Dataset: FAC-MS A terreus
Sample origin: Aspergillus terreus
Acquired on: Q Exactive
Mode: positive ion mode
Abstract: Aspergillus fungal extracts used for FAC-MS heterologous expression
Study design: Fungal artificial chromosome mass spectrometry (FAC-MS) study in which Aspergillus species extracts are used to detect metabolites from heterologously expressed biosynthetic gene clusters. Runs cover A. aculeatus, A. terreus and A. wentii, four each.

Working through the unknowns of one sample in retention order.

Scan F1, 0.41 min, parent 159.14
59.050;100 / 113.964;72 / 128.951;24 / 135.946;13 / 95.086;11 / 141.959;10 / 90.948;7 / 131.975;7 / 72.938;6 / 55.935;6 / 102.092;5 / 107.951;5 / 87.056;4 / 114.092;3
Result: Unassigned.

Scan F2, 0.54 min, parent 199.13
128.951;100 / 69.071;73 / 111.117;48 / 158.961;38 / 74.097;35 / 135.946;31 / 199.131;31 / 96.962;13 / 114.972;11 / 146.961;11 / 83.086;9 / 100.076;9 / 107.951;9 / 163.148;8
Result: Unassigned.

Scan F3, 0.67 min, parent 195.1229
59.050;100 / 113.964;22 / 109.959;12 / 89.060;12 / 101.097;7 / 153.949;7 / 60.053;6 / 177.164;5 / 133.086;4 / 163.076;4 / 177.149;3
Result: Low-mass fragments fit 101.097 C6H13O+, 89.060 C4H9O2+.

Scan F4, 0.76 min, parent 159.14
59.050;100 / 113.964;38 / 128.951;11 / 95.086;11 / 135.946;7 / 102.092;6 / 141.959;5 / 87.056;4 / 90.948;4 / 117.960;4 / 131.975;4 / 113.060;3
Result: Unassigned.

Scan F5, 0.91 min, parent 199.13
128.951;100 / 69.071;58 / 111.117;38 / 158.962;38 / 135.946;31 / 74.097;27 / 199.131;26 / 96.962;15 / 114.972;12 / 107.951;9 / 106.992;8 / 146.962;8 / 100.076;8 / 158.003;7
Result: No confident match or formula.

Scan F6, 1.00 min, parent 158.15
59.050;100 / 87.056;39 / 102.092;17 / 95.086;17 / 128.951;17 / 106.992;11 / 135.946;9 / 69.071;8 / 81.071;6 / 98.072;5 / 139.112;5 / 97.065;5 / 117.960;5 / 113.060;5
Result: Unknown.

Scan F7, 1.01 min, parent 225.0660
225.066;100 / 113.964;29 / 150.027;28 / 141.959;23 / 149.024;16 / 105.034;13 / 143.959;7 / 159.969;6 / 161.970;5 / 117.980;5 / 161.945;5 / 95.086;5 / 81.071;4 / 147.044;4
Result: Unassigned.

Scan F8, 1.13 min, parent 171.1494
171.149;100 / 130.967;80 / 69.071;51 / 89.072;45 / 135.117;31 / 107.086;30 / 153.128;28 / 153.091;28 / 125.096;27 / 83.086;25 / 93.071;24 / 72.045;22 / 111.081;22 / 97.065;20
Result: Low-mass fragments fit 125.096 C8H13O+, 111.081 C7H11O+, 97.065 C6H9O+.

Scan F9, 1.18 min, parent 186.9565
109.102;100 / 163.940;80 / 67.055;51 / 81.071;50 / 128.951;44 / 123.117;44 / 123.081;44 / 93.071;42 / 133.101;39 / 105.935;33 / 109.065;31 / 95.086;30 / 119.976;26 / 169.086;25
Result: Not annotated.

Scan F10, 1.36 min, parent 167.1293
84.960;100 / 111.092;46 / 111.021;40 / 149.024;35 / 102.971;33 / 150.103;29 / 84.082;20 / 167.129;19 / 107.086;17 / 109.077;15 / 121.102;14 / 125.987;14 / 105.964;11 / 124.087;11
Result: Low-mass fragments fit 150.103 C8H12N3+, 124.087 C6H10N3+, 121.102 C9H13+, 111.092 C6H11N2+, 109.077 C6H9N2+, 107.086 C8H11+.

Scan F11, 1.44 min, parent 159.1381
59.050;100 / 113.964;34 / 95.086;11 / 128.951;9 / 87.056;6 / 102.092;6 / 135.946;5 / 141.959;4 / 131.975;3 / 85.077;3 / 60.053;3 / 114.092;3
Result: Low-mass fragments fit 102.092 C5H12NO+.

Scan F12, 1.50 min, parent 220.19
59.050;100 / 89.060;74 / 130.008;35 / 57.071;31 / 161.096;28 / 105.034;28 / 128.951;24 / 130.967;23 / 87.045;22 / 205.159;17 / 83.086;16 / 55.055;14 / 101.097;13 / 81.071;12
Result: Low-mass fragments fit 101.097 C6H13O+.

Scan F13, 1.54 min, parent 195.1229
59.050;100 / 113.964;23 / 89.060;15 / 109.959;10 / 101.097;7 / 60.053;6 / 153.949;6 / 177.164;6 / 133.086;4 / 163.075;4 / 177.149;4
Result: Low-mass fragments fit 101.097 C6H13O+, 89.060 C4H9O2+.

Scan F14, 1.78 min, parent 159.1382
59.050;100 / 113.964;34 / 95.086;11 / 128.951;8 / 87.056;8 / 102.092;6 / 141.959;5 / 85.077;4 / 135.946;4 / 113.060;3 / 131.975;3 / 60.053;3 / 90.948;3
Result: Low-mass fragments fit 102.092 C5H12NO+.

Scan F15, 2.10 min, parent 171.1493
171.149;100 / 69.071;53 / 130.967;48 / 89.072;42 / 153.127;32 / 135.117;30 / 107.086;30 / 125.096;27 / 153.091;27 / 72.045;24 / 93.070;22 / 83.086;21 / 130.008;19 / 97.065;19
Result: Low-mass fragments fit 125.096 C8H13O+, 97.065 C6H9O+, 89.072 C3H9N2O+.

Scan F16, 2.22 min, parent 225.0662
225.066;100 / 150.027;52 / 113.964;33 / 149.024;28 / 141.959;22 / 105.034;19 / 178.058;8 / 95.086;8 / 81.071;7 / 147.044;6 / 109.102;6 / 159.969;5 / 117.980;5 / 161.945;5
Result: Low-mass fragments fit 109.102 C8H13+, 95.086 C7H11+.

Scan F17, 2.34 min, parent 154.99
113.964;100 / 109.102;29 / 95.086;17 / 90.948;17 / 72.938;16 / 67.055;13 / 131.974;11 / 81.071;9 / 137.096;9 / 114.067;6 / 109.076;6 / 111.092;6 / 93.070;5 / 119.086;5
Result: Not annotated.

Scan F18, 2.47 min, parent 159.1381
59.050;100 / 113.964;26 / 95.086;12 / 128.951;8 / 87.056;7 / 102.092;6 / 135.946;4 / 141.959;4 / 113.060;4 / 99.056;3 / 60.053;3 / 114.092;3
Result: Low-mass fragments fit 102.092 C5H12NO+.

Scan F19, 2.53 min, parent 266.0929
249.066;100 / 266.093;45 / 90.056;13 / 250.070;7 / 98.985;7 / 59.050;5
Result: No confident match or formula.

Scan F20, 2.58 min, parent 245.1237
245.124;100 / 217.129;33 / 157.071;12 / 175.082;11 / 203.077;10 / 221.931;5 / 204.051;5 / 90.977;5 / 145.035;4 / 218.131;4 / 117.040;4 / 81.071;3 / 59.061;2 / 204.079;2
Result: Not annotated.

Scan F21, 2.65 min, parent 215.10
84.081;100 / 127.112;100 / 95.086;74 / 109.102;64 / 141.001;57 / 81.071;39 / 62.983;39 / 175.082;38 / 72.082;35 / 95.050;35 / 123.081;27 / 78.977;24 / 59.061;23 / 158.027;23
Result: Not annotated.

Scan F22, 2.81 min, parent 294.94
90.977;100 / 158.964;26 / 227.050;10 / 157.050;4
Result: Likely inorganic or metal-containing ion.

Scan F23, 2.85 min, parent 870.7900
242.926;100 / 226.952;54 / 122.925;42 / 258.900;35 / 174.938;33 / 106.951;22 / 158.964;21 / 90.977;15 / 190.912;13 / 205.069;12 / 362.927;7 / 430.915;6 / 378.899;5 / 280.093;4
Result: Likely salt cluster ion: C12O12F18Na5K2+.

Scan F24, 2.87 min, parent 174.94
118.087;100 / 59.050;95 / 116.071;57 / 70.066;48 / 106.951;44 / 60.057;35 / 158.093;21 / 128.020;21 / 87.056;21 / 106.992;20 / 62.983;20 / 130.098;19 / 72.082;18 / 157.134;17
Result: No annotation.

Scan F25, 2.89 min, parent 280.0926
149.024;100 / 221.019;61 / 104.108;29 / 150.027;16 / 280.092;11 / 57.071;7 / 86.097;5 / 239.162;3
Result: No annotation.

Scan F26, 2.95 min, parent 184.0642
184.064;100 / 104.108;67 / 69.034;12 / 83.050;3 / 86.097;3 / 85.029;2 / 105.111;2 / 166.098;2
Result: Low-mass fragments fit 104.108 C5H14NO+. Possible markers: 104.108 (choline).

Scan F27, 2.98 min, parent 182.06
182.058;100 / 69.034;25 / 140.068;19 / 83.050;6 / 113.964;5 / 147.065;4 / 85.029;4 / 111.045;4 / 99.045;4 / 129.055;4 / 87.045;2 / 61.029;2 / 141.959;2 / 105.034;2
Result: Not annotated.

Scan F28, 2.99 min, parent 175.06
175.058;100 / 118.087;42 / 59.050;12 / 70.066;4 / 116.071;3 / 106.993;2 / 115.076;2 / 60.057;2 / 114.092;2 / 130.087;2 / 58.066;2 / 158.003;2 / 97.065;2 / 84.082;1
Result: Unassigned.

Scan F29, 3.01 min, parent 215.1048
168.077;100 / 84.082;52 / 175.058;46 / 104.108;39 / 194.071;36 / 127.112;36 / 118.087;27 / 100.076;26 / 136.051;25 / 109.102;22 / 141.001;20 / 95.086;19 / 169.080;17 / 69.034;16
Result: Low-mass fragments fit 127.112 C8H15O+, 118.087 C5H12NO2+, 109.102 C8H13+, 104.108 C5H14NO+, 100.076 C5H10NO+, 95.086 C7H11+. Possible markers: 104.108 (choline).
